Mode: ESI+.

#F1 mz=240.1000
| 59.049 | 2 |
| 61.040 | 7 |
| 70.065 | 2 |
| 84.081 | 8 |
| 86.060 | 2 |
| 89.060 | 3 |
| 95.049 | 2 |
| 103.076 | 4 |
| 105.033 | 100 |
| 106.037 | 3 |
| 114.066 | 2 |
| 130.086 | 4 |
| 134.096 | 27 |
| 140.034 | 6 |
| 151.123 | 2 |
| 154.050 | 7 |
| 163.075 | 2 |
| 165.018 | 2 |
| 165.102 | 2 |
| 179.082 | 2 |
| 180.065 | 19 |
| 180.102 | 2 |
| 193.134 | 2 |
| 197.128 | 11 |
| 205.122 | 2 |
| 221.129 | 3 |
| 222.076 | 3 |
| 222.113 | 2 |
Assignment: Tentative composition C10H14N3O4+. Elutes at 1.3 min.
Assigned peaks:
- 180.065 C9H10NO3+ (loss of CH4N2O)
- 154.050 C7H8NO3+ (loss of C3H6N2O)
- 140.034 C6H6NO3+ (loss of C4H8N2O)
- 134.096 C9H12N+ (loss of CH2N2O4)
- 105.033 C7H5O+ (loss of C3H9N3O3)
- 84.081 C5H10N+ (loss of C5H4N2O4)

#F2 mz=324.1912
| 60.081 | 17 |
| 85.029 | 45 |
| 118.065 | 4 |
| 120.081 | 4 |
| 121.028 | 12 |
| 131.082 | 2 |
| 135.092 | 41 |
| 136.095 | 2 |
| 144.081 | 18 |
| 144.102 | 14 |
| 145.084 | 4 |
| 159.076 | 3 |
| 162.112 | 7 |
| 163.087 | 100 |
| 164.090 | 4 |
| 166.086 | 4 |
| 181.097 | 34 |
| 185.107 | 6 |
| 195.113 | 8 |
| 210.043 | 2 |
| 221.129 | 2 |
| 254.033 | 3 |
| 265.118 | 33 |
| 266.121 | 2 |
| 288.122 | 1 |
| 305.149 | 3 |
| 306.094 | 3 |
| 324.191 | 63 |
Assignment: Tentative composition C16H26N3O4+. Elutes at 1.3 min.
Assigned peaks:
- 324.191 C16H26N3O4+ (precursor)
- 265.118 C13H17N2O4+ (loss of C3H9N)
- 195.113 C10H15N2O2+ (loss of C6H11NO2)
- 181.097 C9H13N2O2+ (loss of C7H13NO2)
- 166.086 C9H12NO2+ (loss of C7H14N2O2)
- 163.087 C9H11N2O+ (loss of C7H15NO3)
- 162.112 C7H16NO3+ (loss of C9H10N2O)
- 144.102 C7H14NO2+ (loss of C9H12N2O2)
- 144.081 C10H10N+ (loss of C6H16N2O4)
- 135.092 C8H11N2+ (loss of C8H15NO4)
- 121.028 C7H5O2+
- 120.081 C8H10N+
- 85.029 C4H5O2+
- 60.081 C3H10N+

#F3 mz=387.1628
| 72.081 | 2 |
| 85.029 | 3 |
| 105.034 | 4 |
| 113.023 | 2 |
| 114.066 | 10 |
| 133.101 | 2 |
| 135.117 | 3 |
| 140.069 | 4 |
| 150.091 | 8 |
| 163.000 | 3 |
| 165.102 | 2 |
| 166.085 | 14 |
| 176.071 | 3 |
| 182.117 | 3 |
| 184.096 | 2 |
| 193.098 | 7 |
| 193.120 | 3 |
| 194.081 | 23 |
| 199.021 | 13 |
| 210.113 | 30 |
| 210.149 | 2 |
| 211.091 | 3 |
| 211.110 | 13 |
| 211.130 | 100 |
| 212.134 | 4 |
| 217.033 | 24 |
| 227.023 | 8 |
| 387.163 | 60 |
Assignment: Tentative composition C16H28NaO9+. A better scan would help confirm this. Elutes at 1.3 min.
Assigned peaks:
- 387.163 C16H28NaO9+ (precursor)
- 217.033 C6H10NaO7+ (loss of C10H18O2)
- 211.130 C10H20NaO3+ (loss of C6H8O6)
- 199.021 C6H8NaO6+ (loss of C10H20O3)
- 105.034 C7H5O+

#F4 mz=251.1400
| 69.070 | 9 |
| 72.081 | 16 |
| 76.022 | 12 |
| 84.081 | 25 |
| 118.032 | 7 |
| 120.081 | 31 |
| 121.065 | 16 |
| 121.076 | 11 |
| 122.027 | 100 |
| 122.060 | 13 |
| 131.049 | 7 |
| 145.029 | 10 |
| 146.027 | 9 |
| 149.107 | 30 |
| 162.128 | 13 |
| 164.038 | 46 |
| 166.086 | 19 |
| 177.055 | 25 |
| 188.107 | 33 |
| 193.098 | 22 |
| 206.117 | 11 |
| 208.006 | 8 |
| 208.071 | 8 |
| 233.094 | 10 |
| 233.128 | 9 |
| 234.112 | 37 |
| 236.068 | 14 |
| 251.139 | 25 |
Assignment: By mass alone: 166.086 C9H12NO2+, 162.128 C11H16N+, 149.107 C9H13N2+, 122.060 C7H8NO+, 121.076 C7H9N2+, 121.065 C8H9O+, 120.081 C8H10N+, 84.081 C5H10N+, 72.081 C4H10N+, 69.070 C5H9+. Formula: undetermined. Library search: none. Elutes at 1.3 min.

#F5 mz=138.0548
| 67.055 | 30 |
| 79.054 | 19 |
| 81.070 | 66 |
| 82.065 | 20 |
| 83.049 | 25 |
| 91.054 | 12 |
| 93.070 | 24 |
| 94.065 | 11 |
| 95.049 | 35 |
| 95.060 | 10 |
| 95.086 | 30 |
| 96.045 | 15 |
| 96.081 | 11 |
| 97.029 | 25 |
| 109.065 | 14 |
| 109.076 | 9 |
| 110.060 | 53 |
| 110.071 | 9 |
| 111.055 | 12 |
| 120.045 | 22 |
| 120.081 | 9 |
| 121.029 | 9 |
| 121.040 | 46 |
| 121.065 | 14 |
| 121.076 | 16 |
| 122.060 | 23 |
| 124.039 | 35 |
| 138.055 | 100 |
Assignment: Ion formula C7H8NO2+; adduct and structure open. Elutes at 1.4 min.
Assigned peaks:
- 138.055 C7H8NO2+ (precursor)
- 124.039 C6H6NO2+ (loss of CH2)
- 121.029 C7H5O2+ (loss of NH3)
- 120.045 C7H6NO+ (loss of H2O)
- 110.060 C6H8NO+ (loss of CO)
- 97.029 C5H5O2+ (loss of C2H3N)
- 96.045 C5H6NO+ (loss of C2H2O)
- 95.049 C6H7O+ (loss of HNCO)
- 94.065 C6H8N+ (loss of CO2)
- 83.049 C5H7O+ (loss of C2HNO)
- 82.065 C5H8N+ (loss of C2O2)
- 79.054 C6H7+ (loss of CHNO2)
- 67.055 C5H7+ (loss of C2HNO2)

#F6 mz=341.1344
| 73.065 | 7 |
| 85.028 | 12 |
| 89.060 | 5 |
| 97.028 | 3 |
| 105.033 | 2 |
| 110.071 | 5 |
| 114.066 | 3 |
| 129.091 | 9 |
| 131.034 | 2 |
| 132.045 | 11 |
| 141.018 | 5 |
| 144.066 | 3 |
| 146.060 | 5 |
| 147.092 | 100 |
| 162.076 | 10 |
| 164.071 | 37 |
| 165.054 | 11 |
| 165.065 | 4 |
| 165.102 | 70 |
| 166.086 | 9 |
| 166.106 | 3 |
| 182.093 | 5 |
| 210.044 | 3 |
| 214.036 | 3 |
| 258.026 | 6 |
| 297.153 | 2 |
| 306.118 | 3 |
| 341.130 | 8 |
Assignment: Tentative composition C15H21N2O7+. Elutes at 1.4 min.
Assigned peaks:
- 341.130 C15H21N2O7+ (precursor)
- 166.086 C9H12NO2+ (loss of C6H9NO5)
- 165.102 C9H13N2O+ (loss of C6H8O6)
- 165.054 C9H9O3+ (loss of C6H12N2O4)
- 164.071 C9H10NO2+ (loss of C6H11NO5)
- 162.076 C6H12NO4+ (loss of C9H9NO3)
- 147.092 C9H11N2+ (loss of C6H10O7)
- 146.060 C9H8NO+ (loss of C6H13NO6)
- 141.018 C6H5O4+
- 132.045 C8H6NO+
- 129.091 C7H13O2+
- 89.060 C4H9O2+
- 85.028 C4H5O2+
- 73.065 C4H9O+

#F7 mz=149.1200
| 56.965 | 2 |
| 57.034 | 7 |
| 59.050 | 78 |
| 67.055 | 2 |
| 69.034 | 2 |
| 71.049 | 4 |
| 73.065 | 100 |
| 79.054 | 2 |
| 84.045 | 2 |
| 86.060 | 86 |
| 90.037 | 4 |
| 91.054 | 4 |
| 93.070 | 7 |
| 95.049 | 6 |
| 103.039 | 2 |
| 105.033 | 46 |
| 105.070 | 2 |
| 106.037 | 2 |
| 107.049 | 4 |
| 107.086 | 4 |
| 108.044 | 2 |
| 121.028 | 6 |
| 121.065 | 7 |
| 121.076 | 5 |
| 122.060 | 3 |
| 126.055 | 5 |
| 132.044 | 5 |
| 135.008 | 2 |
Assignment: By mass alone: 93.070 C7H9+. Formula: undetermined. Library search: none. Elutes at 1.4 min.

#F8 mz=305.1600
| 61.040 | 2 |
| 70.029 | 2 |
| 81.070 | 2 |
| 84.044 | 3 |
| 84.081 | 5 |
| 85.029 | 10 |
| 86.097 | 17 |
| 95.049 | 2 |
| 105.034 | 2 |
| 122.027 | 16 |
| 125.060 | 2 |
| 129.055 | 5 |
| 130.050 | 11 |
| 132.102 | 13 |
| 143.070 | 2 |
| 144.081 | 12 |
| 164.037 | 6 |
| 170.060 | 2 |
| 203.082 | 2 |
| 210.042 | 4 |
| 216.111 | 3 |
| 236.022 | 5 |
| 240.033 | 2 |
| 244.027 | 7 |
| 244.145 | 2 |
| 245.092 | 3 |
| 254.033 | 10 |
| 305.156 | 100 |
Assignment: By mass alone: 144.081 C10H10N+, 143.070 C7H11O3+, 132.102 C6H14NO2+, 130.050 C5H8NO3+, 129.055 C6H9O3+, 125.060 C7H9O2+, 86.097 C5H12N+, 85.029 C4H5O2+, 84.081 C5H10N+, 84.044 C4H6NO+, 81.070 C6H9+, 70.029 C3H4NO+. Formula: undetermined. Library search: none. Elutes at 1.4 min.

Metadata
Organism: Homo sapiens
Acquired on: Q Exactive
Preparation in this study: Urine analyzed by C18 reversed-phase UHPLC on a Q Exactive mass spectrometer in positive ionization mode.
Sample: method: C18 RP-UHPLC positive mode, Q Exactive; clinical group: type 1 diabetes; material: urine
Data set: SEED Grants - - Urine
